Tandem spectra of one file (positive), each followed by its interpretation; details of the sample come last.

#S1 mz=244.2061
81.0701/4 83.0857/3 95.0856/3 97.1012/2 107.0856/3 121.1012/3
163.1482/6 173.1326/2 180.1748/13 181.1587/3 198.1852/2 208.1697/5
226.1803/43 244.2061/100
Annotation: Composition C17H26N+; not identified further. A better scan would help confirm this. It comes off at 449 s.

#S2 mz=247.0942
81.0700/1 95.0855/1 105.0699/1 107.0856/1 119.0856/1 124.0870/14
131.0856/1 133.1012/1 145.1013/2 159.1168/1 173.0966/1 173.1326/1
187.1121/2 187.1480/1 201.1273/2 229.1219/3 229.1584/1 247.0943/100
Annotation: Likely formula C12H16O4 ([M+Na]+, ion C12H16NaO4+). It comes off at 453 s.

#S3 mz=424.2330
93.0700/26(C7H9+) 95.0857/30(C7H11+) 107.0857/28(C8H11+) 121.1013/27(C9H13+) 133.1011/29(C10H13+) 279.2232/40
297.1863/25 325.1810/35(C21H25O3+ (CH9NO4 lost)) 329.1762/26 343.1913/64(C21H27O4+ (CH7NO3 lost)) 353.1759/27(C22H25O4+ (H9NO3 lost)) 361.1649/30(C20H25O6+ (C2H9NO lost))
361.2031/48 371.1867/65(C22H27O5+ (2 H2O + NH3 lost)) 389.1584/48 389.1978/100 407.1700/42 407.2154/49
Annotation: Likely formula C22H30O7 ([M+NH4]+, ion C22H34NO7+). It comes off at 456 s.

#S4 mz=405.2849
81.0701/15(C6H9+) 85.1013/8(C6H13+) 93.0700/12(C7H9+) 95.0492/8(C6H7O+) 95.0856/15(C7H11+) 107.0856/11(C8H11+)
113.0961/10(C7H13O+) 121.1012/18(C9H13+) 125.0962/8(C8H13O+) 139.1118/12(C9H15O+) 151.1119/12(C10H15O+) 165.1275/13(C11H17O+)
183.1379/8(C11H19O2+) 277.2165/100(C18H29O2+ (C3H12O5 lost)) 295.2272/25(C18H31O3+ (C3H10O4 lost)) 351.2535/8(C21H35O4+ (3 H2O lost)) 369.2656/11 387.2747/8(C21H39O6+ (H2O lost))
Annotation: A weak lead: MG 18:1;O3, C21H40O7, [M+H]+. It comes off at 458 s.

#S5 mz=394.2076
87.0442/100(C4H7O2+) 101.0599/63(C5H9O2+) 107.0857/21(C8H11+) 119.0705/67(C5H11O3+) 155.0705/97(C8H11O3+) 156.0327/23
173.0816/39(C8H13O4+) 205.1069/43(C9H17O5+ (C8H15NO4 lost)) 259.1171/25(C12H19O6+ (C5H13NO3 lost)) 295.1700/21 313.1814/36 331.1548/27
331.1918/45 341.1763/39 359.1489/31 359.1870/73 377.1598/48 377.1978/67
Annotation: Likely formula C17H28O9 ([M+NH4]+, ion C17H32NO9+). A better scan would help confirm this. It comes off at 460 s.

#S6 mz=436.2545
81.0702/22(C6H9+) 83.0494/100(C5H7O+) 95.0856/22(C7H11+) 101.0598/74(C5H9O2+) 111.0442/37(C6H7O2+) 121.1012/21(C9H13+)
129.0547/40(C6H9O3+) 169.0862/27(C9H13O3+) 183.1019/30(C10H15O3+) 187.0965/26(C9H15O4+) 201.1122/84(C10H17O4+) 337.1802/23
355.1913/36 373.2046/28 383.1853/44 401.1943/64 419.1668/25 419.2149/43
Annotation: Likely (AA-BD)2 linear, O=C(O)CCCCC(=O)OCCCCOC(=O)CCCCC(=O)OCCCCO (C20H34O9, [M+NH4]+). A better scan would help confirm this. It comes off at 461 s.
Structure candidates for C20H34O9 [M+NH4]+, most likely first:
  (AA-BD)2 linear, O=C(O)CCCCC(=O)OCCCCOC(=O)CCCCC(=O)OCCCCO 0.75
  other 0.25

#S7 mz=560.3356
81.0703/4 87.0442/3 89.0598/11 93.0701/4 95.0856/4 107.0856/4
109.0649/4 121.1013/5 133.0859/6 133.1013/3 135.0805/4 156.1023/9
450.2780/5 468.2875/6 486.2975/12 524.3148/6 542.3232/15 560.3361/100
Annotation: Formula candidates: C28H51NO8P+ (score 0.81, explains 100%). If right, neutral C28H50NO8P, [M+H]+. If C28H51NO8P+: main product ions: 542.3232 C28H49NO7P+, 524.3148 C28H47NO6P+, 486.2975 C25H45NO6P+, 468.2875 C25H43NO5P+, 450.2780 C25H41NO4P+, 156.1023 C8H14NO2+, 135.0805 C9H11O+, 133.1013 C10H13+, 121.1013 C9H13+, 109.0649 C7H9O+, 107.0856 C8H11+, 95.0856 C7H11+, 93.0701 C7H9+, 87.0442 C4H7O2+, 81.0703 C6H9+. Losses from the precursor: 2 H2O to 524.3148. It comes off at 462 s.

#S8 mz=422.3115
81.0701/10(C6H9+) 85.1013/13(C6H13+) 95.0856/12(C7H11+) 107.0855/9(C8H11+) 109.1013/9(C8H13+) 113.0961/14(C7H13O+)
121.1013/12(C9H13+) 125.0962/9(C8H13O+) 139.1118/11(C9H15O+) 165.1275/22(C11H17O+) 185.1174/10(C10H17O3+) 189.1121/8(C9H17O4+)
259.1544/11 277.2165/100(C18H29O2+ (C3H15NO5 lost)) 295.2271/45(C18H31O3+ (C3H13NO4 lost)) 351.2537/15(C21H35O4+ (H9NO3 lost)) 369.2638/33(C21H37O5+ (2 H2O + NH3 lost)) 387.2737/28(C21H39O6+ (H2O + NH3 lost))
Annotation: A weak lead: MG 18:1;O3, C21H40O7, [M+NH4]+. It comes off at 467 s.

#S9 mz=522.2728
85.0286/100(C4H5O2+) 91.0391/61(C3H7O3+) 95.0857/8(C7H11+) 97.0285/63(C5H5O2+) 99.0442/16(C5H7O2+) 109.1014/6(C8H13+)
119.0857/7(C9H11+) 121.1013/5(C9H13+) 123.0804/5(C8H11O+) 127.0392/37(C6H7O3+) 145.0498/49(C6H9O4+) 145.1016/6(C11H13+)
159.1176/5(C12H15+) 163.0604/16(C6H11O5+) 185.0267/13(C8H9O3S+) 199.0427/10(C9H11O3S+) 213.0590/5(C10H13O3S+) 487.2294/6
Annotation: Likely formula C24H40O9S ([M+NH4]+, ion C24H44NO9S+). It comes off at 470 s.

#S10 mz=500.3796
83.0857/6(C6H11+) 89.0598/15(C4H9O2+) 99.0805/4(C6H11O+) 115.0755/10(C6H11O2+) 117.0911/100(C6H13O2+) 133.0860/11(C6H13O3+)
175.1330/43(C9H19O3+) 233.1748/14(C12H25O4+) 327.2011/5(C14H31O8+ (C10H23NO lost)) 483.3535/7(C24H51O9+ (NH3 lost))
Annotation: Likely PPG (8), CC(O)COC(C)COC(C)COC(C)COC(C)COC(C)COC(C)COC(C)CO (C24H50O9, [M+NH4]+). Class: Organooxygen compounds. It comes off at 472 s.
Structure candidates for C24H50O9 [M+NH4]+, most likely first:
  PPG (8), CC(O)COC(C)COC(C)COC(C)COC(C)COC(C)COC(C)COC(C)CO 0.75
  OCCCOCCCOCCCOCCCOCCCOCCCOCCCOCCCO 0.05
  CC(O)COC(C)COC(C)COC(C)COCC(C)OCC(C)OCC(C)OCC(C)O 0.04
  other 0.16

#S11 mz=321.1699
95.0855/35(C7H11+) 107.0856/37(C8H11+) 119.0857/34(C9H11+) 121.1014/30(C9H13+) 130.1593/43 133.1012/39(C10H13+ (C8H12O5 lost))
145.1012/36(C11H13+ (C7H12O5 lost)) 157.1013/30(C12H13+ (C6H12O5 lost)) 159.1168/35(C12H15+ (C6H10O5 lost)) 173.1324/28(C13H17+ (C5H8O5 lost)) 243.1385/31(C16H19O2+ (C2H6O3 lost)) 257.1544/40(C17H21O2+ (CH2O2 + H2O lost))
261.1486/30(C16H21O3+ (C2H4O2 lost)) 275.1643/31(C17H23O3+ (CH2O2 lost)) 285.1487/35(C18H21O3+ (2 H2O lost)) 303.1592/72(C18H23O4+ (H2O lost)) 303.1953/31 321.1699/100(C18H25O5+ precursor)
Annotation: Likely formula C18H24O5 ([M+H]+, ion C18H25O5+). It comes off at 474 s.

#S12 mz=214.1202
81.0699/3(C6H9+ (C6H8NNaO lost)) 83.0858/7(C6H11+ (C6H6NNaO lost)) 84.0886/1 93.0697/1(C7H9+ (C5H8NNaO lost)) 95.0857/3(C7H11+ (C5H6NNaO lost)) 100.1120/4(C6H14N+ (C6H3NaO lost))
109.1014/2(C8H13+ (C4H4NNaO lost)) 119.0857/1(C9H11+ (C3H6NNaO lost)) 121.0646/1(C8H9O+ (C4H8NNa lost)) 121.1009/2(C9H13+ (C3H4NNaO lost)) 126.0917/1(C7H12NO+ (C5H5Na lost)) 132.1021/1
161.1327/3(C12H17+ (NNaO lost)) 164.1516/1 169.1701/1 179.1428/1 197.1169/1(C12H16NNa+•) 214.1201/100(C12H17NNaO+ precursor)
Annotation: Best ion formula, uncertain: C12H17NNaO+. A better scan would help confirm this. It comes off at 476 s.

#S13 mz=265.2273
119.0492/25(C8H7O+ (C8H22N2 lost)) 159.1169/8 192.1383/100(C12H18NO+ (C4H11N lost)) 219.1378/6 247.1326/15
Annotation: Best ion formula, uncertain: C16H29N2O+. This spectrum alone may not be enough to confirm it. It comes off at 477 s.

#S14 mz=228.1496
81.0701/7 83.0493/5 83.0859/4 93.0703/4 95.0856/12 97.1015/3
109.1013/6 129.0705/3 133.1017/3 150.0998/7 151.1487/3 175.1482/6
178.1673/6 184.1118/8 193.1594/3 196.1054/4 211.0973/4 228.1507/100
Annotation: Best ion formula, uncertain: C14H18N3+. It comes off at 480 s.

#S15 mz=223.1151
107.0856/5(C8H11+ (C5H8OS lost)) 109.1013/13(C8H13+ (C5H6OS lost)) 121.1014/4(C9H13+ (C4H6OS lost)) 149.0236/21 149.0417/10(C9H9S+ (C4H10O lost)) 151.0578/7(C9H11S+ (C4H8O lost))
157.1015/5(C12H13+ (CH6OS lost)) 162.0500/5 163.0578/50(C10H11S+ (C3H8O lost)) 163.1117/6(C11H15O+ (C2H4S lost)) 172.1248/26(C13H16+•) 176.0656/12(C11H12S+•)
177.0734/65(C11H13S+ (C2H6O lost)) 177.1270/3(C12H17O+ (CH2S lost)) 205.1046/11(C13H17S+ (H2O lost)) 205.1226/4 206.1126/5 223.1151/100(C13H19OS+ precursor)
Annotation: Likely formula C13H18OS ([M+H]+, ion C13H19OS+). It comes off at 480 s.

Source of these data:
Source given for the study: environmental samples
Acquired on: Q Exactive
Study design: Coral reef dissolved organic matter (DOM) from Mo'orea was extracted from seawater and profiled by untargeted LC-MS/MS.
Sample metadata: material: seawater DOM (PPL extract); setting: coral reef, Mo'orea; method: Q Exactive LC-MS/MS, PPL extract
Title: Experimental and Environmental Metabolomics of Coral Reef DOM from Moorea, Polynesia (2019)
